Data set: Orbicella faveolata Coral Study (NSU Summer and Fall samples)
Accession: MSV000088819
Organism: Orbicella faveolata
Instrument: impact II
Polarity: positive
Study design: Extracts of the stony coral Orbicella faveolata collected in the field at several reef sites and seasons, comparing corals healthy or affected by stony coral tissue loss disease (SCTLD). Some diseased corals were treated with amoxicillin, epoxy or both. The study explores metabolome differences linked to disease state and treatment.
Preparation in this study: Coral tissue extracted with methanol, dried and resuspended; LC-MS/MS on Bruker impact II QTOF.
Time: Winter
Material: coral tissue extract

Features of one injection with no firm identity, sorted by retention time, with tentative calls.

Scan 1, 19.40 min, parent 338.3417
- moz: 338.3421 I: 100 id: C22H44NO+ precursor
- moz: 321.3150 I: 22 id: C22H41O+ (loss of NH3)
- moz: 303.3065 I: 8
- moz: 121.1020 I: 9 id: C9H13+
- moz: 114.0914 I: 8 id: C6H12NO+
- moz: 111.1173 I: 8 id: C8H15+
- moz: 109.1012 I: 7 id: C8H13+
- moz: 107.0854 I: 10 id: C8H11+
- moz: 100.0758 I: 10 id: C5H10NO+
- moz: 97.1015 I: 14 id: C7H13+
- moz: 95.0855 I: 12 id: C7H11+
- moz: 93.0699 I: 11 id: C7H9+
- moz: 83.0858 I: 20 id: C6H11+
- moz: 81.0699 I: 14 id: C6H9+
ID: Ion C22H44NO+, likely [M+H]+ of C22H43NO; structure open. Class: Fatty Acyls.

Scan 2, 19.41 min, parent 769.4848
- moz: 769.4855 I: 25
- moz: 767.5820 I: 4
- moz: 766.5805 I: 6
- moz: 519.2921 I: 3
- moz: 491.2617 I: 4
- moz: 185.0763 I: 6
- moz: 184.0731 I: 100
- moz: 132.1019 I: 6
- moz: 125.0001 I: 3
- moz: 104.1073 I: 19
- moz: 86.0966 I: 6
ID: Small ions: 132.1019 C6H14NO2+, 104.1073 C5H14NO+, 86.0966 C5H12N+. Possible markers: 104.1073 (choline). No confident formula. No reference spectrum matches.

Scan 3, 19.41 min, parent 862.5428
- moz: 862.5433 I: 57 id: C44H81NO13P+ precursor
- moz: 830.5165 I: 12 id: C43H77NO12P+ (loss of CH4O)
- moz: 677.5325 I: 13 id: C41H73O7+
- moz: 646.5120 I: 6
- moz: 645.5082 I: 14 id: C40H69O6+
- moz: 392.2457 I: 6
- moz: 341.3067 I: 6 id: C21H41O3+
- moz: 306.2156 I: 21
- moz: 305.2112 I: 100 id: C19H29O3+
- moz: 277.2156 I: 16 id: C18H29O2+
- moz: 259.2065 I: 9 id: C18H27O+
- moz: 184.0737 I: 77
- moz: 137.0601 I: 19 id: C8H9O2+
- moz: 104.1073 I: 11 id: C5H14NO+
ID: Tentative composition C44H81NO13P+.
Structure candidates for C44H80NO13P [M+H]+, most likely first: CCCCCCCCCCCCCCCCCC(=O)OCC(COP(=O)(O)OCC(N)C(=O)O)OC(=O)CCCCCCC1C(O)CC(=O)C1C=CC(O)CCCCC, p=0.07; CCCCCCCCCCCCCCCCCC(=O)OC(COC(=O)CCCCCCC1C(=O)CC(O)C1C=CC(O)CCCCC)COP(=O)(O)OCC(N)C(=O)O, p=0.05; none of these, p=0.88

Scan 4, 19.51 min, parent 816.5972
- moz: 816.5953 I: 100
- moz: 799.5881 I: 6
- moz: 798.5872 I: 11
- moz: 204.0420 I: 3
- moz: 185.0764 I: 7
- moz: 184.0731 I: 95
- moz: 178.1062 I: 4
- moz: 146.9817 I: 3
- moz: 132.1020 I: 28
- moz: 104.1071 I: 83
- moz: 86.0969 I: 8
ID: Precursor loses H2O to 798.5872. Small ions: 132.1020 C6H14NO2+, 104.1071 C5H14NO+, 86.0969 C5H12N+. Possible markers: 104.1071 (choline). No confident formula. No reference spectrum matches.

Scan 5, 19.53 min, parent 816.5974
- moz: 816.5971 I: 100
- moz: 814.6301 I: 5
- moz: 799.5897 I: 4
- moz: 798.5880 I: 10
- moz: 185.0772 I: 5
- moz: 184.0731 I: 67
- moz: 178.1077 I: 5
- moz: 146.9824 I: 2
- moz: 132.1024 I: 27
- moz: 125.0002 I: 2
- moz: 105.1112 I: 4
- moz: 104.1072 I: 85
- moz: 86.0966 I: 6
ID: Precursor loses H2O to 798.5880. Small ions: 132.1024 C6H14NO2+, 104.1072 C5H14NO+, 86.0966 C5H12N+. Possible markers: 104.1072 (choline). No confident formula. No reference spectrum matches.

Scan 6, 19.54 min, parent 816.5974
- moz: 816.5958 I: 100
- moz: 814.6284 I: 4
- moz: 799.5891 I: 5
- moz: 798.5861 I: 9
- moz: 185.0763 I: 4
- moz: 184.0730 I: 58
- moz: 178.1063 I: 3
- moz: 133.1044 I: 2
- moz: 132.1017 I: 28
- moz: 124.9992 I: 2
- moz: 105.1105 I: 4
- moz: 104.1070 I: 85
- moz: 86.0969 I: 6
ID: Precursor loses H2O to 798.5861. Small ions: 104.1070 C5H14NO+, 86.0969 C5H12N+. Possible markers: 104.1070 (choline). No confident formula. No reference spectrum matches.

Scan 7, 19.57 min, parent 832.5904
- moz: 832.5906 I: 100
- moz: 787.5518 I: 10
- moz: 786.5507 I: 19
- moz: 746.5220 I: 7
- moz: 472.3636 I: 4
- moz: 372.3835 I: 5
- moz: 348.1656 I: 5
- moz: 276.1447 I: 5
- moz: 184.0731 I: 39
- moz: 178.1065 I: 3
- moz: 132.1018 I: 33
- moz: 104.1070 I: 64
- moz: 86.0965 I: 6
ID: Precursor loses C2H6O to 786.5507. Small ions: 104.1070 C5H14NO+, 86.0965 C5H12N+. Possible markers: 104.1070 (choline). No confident formula. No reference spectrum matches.

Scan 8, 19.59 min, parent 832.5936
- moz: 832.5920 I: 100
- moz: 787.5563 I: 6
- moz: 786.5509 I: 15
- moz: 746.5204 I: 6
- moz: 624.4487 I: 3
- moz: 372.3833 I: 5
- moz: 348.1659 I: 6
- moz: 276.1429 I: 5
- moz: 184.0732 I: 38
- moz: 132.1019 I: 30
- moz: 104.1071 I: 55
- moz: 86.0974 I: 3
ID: Precursor loses C2H6O to 786.5509. Small ions: 132.1019 C6H14NO2+, 104.1071 C5H14NO+. Possible markers: 104.1071 (choline). No confident formula. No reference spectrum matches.
